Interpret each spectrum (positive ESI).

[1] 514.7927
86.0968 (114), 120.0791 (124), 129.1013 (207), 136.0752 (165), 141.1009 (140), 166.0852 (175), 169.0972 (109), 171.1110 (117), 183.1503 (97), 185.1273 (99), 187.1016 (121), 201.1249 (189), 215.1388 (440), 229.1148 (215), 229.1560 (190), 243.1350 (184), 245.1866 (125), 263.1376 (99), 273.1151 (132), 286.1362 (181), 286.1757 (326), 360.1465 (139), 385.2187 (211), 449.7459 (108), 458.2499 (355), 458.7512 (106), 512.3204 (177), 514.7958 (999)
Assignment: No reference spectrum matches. No formula scored well. Small ions: 169.0972 C8H13N2O2+, 136.0752 C8H10NO+, 86.0968 C5H12N+. Commonly read as 136.0752 (tyrosine immonium), 86.0968 (leucine or isoleucine immonium), though other structures fit. Observed at 3.5 min.

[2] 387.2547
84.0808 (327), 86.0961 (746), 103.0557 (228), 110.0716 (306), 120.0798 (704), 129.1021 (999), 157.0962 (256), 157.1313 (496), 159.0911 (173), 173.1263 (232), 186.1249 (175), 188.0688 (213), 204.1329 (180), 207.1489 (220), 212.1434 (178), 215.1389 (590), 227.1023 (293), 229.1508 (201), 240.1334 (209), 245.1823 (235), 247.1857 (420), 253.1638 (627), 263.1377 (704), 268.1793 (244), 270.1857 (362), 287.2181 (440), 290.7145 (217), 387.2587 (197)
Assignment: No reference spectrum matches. No formula scored well. Small ions: 159.0911 C10H11N2+, 129.1021 C6H13N2O+, 86.0961 C5H12N+, 84.0808 C5H10N+. Commonly read as 159.0911 (tryptophan immonium), 86.0961 (leucine or isoleucine immonium), 84.0808 (lysine or pipecolate immonium), though other structures fit. Observed at 3.4 min.

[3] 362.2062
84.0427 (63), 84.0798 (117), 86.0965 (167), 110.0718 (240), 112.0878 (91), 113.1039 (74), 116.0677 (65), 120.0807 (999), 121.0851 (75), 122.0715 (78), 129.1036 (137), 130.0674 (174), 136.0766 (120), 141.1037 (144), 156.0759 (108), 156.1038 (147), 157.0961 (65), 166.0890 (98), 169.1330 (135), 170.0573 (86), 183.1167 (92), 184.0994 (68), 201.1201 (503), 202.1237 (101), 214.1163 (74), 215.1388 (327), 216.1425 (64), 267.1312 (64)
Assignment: Ion C19H28N3O4+, likely [M+H]+ of C19H27N3O4; structure open. Estimated probability 0.76. Observed at 3.4 min.
Fragment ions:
  84.0798 C5H10N+
  86.0965 C5H12N+
  110.0718 C5H8N3+
  120.0807 C8H10N+
  122.0715 C6H8N3+
  156.0759 C6H10N3O2+
  157.0961 C7H13N2O2+
  169.1330 C9H17N2O+
  183.1167 C14H15+
  215.1388 C10H19N2O3+

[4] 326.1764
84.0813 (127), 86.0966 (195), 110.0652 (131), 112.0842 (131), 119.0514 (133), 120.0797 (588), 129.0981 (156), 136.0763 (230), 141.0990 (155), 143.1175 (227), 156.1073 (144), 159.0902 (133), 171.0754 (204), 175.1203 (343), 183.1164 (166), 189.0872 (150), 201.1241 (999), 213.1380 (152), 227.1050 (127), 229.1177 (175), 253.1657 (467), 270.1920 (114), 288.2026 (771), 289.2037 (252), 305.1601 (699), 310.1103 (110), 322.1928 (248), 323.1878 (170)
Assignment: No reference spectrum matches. No formula scored well. Small ions: 86.0966 C5H12N+. Commonly read as 86.0966 (leucine or isoleucine immonium), though other structures fit. Observed at 3.5 min.

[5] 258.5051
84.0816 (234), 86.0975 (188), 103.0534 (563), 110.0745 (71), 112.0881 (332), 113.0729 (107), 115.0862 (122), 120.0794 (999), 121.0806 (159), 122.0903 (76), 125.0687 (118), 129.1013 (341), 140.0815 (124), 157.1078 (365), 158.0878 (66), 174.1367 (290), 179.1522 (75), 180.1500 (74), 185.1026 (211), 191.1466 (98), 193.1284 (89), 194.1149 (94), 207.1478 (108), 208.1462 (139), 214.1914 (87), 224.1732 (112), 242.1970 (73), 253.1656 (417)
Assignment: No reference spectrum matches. No formula scored well. Observed at 3.4 min.

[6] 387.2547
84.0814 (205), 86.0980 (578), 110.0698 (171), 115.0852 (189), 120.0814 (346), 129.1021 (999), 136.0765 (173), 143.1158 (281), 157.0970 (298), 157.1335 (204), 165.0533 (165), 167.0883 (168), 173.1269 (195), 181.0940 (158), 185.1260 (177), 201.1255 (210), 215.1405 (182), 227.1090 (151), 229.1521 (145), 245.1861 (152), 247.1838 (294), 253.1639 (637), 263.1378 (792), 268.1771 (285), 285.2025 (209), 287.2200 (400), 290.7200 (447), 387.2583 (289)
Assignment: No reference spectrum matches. No formula scored well. Small ions: 157.1335 C8H17N2O+, 157.0970 C7H13N2O2+, 129.1021 C6H13N2O+. Observed at 3.4 min.

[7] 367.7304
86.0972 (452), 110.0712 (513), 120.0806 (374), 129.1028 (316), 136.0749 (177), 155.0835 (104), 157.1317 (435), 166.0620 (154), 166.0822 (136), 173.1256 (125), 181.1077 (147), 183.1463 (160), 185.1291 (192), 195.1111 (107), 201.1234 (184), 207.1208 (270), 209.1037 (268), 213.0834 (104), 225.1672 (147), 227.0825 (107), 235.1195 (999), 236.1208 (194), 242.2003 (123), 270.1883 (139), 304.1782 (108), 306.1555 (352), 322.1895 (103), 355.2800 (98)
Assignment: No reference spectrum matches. No formula scored well. Small ions: 120.0806 C8H10N+, 110.0712 C5H8N3+. Commonly read as 120.0806 (phenylalanine immonium), 110.0712 (histidine immonium), though other structures fit. Observed at 3.4 min.

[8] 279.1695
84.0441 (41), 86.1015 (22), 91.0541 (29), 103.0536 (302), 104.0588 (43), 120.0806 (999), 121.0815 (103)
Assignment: Tentatively 2-[[(2S)-2-amino-3-phenylpropanoyl]amino]hexanoic acid, CCCCC(NC(=O)C(N)Cc1ccccc1)C(=O)O or a related isomer (C15H22N2O3, [M+H]+). Class: Carboxylic acids and derivatives. Estimated probability 0.52. Observed at 3.4 min.
Fragment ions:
  84.0441 C4H6NO+
  103.0536 C8H7+
  120.0806 C8H10N+

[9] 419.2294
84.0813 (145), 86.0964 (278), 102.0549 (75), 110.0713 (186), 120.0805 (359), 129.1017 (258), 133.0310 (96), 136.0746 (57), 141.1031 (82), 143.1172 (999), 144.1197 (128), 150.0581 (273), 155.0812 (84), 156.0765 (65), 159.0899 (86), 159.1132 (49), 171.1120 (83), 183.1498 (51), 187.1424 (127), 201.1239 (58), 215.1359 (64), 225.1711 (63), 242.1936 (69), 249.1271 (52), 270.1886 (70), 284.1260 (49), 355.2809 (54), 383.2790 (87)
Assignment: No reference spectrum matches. No formula scored well. Small ions: 156.0765 C6H10N3O2+, 155.0812 C7H11N2O2+, 143.1172 C7H15N2O+, 129.1017 C6H13N2O+, 120.0805 C8H10N+, 110.0713 C5H8N3+, 102.0549 C4H8NO2+, 86.0964 C5H12N+. Commonly read as 120.0805 (phenylalanine immonium), 110.0713 (histidine immonium), 86.0964 (leucine or isoleucine immonium), though other structures fit. Observed at 3.4 min.

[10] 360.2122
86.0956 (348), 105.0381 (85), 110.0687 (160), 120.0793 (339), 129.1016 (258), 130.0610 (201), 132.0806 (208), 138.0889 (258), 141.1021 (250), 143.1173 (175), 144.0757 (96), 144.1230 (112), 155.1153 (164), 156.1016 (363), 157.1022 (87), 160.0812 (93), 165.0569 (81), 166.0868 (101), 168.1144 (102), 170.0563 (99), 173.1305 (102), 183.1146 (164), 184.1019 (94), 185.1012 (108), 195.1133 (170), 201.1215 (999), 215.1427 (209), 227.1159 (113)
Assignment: Ion formula probably C16H30N3O6+. A better scan would help confirm this. Observed at 3.5 min.

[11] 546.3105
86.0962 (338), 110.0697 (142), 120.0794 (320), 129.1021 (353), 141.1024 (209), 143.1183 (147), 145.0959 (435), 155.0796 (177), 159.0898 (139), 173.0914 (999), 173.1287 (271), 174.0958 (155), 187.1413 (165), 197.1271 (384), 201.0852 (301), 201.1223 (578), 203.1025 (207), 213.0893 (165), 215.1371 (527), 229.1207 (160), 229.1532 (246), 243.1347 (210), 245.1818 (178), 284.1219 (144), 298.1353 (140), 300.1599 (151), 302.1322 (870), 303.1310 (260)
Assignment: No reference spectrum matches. No formula scored well. Small ions: 173.1287 C8H17N2O2+, 173.0914 C7H13N2O3+, 141.1024 C7H13N2O+, 129.1021 C6H13N2O+, 86.0962 C5H12N+. Commonly read as 86.0962 (leucine or isoleucine immonium), though other structures fit. Observed at 3.4 min.

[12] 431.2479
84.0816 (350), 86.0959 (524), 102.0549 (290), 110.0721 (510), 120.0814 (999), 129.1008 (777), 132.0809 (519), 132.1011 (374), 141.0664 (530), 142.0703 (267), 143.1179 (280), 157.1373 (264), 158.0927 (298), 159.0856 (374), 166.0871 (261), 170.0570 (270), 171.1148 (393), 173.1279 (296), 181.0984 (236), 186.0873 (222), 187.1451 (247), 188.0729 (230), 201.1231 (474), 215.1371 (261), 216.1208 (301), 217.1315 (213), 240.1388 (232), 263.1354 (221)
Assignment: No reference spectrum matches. No formula scored well. Small ions: 173.1279 C8H17N2O2+, 143.1179 C7H15N2O+, 132.0809 C9H10N+, 102.0549 C4H8NO2+, 86.0959 C5H12N+. Commonly read as 86.0959 (leucine or isoleucine immonium), though other structures fit. Observed at 3.4 min.

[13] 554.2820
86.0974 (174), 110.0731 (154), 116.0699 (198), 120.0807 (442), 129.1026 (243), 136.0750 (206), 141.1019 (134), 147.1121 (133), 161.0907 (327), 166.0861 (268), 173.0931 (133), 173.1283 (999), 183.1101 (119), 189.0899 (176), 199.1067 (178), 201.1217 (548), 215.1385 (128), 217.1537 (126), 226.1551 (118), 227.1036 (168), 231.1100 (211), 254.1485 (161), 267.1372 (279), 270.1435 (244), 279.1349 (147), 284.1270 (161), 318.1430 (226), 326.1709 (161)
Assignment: Ion C25H40N5O9+, likely [M+H]+ of C25H39N5O9; structure open. Estimated probability 0.77. Observed at 3.4 min.
Fragment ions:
  116.0699 C5H10NO2+
  120.0807 C8H10N+
  129.1026 C6H13N2O+
  136.0750 C8H10NO+
  141.1019 C7H13N2O+
  147.1121 C6H15N2O2+
  166.0861 C9H12NO2+
  173.1283 C8H17N2O2+
  183.1101 C7H13N5O+•
  189.0899 C12H13O2+
  199.1067 C9H15N2O3+
  215.1385 C10H19N2O3+
  217.1537 C10H21N2O3+
  226.1551 C11H20N3O2+
  254.1485 C12H20N3O3+
  267.1372 C18H19O2+
  270.1435 C12H20N3O4+
  284.1270 C17H18NO3+
  318.1430 C16H20N3O4+
  326.1709 C15H24N3O5+

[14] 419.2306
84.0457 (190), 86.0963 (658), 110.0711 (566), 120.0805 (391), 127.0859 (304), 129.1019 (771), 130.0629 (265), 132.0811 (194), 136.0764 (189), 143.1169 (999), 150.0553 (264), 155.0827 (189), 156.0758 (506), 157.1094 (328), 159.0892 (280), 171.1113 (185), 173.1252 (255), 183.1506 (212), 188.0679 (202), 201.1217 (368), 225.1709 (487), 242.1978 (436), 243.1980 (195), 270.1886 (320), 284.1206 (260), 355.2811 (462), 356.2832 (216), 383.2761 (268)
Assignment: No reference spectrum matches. No formula scored well. Neutral losses: C6H8O6 to 243.1980. Small ions: 129.1019 C6H13N2O+, 127.0859 C6H11N2O+, 120.0805 C8H10N+, 110.0711 C5H8N3+, 86.0963 C5H12N+. Commonly read as 120.0805 (phenylalanine immonium), 110.0711 (histidine immonium), 86.0963 (leucine or isoleucine immonium), though other structures fit. Observed at 3.5 min.

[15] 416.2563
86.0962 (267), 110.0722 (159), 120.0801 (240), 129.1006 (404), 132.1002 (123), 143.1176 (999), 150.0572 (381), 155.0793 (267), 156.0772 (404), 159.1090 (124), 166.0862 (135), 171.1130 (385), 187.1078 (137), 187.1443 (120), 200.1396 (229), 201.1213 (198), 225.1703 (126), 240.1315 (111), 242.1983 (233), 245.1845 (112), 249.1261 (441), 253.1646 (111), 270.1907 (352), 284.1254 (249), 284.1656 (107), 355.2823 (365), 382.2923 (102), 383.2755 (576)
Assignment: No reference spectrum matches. No formula scored well. Small ions: 171.1130 C8H15N2O2+, 166.0862 C9H12NO2+, 143.1176 C7H15N2O+, 120.0801 C8H10N+, 86.0962 C5H12N+. Commonly read as 120.0801 (phenylalanine immonium), 86.0962 (leucine or isoleucine immonium), though other structures fit. Observed at 3.4 min.

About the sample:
Organism or sample type: Homo sapiens
Mass spectrometer: maXis
This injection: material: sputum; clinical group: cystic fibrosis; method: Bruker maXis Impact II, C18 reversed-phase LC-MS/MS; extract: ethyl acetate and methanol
Project: Longitudinal CF Sputum Samples
Repository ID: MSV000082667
